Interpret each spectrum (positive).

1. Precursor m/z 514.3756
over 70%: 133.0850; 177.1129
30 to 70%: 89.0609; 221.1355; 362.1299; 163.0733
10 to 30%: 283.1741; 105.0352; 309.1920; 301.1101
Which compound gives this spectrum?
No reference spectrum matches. No confident formula. Eluted at 7.3 min.

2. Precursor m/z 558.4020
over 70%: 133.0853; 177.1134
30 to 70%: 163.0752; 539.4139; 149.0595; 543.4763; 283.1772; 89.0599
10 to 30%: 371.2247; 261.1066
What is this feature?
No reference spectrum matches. No confident formula. Fragments with one fitting formula: 89.0599 C4H9O2+. Often a marker: 89.0599 (polyethylene glycol unit); isomers are possible. Eluted at 7.3 min.

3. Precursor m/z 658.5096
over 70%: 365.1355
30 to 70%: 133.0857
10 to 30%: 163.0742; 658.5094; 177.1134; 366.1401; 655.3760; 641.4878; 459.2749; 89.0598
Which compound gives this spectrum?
The ion is C33H72NO11+. A better scan would help confirm this. Eluted at 7.3 min.

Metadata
Organism or sample type: Homo sapiens
Instrument: maXis
Study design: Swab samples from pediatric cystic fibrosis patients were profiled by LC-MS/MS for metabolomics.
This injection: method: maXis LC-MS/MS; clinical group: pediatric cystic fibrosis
Study: Pediatric CF samples
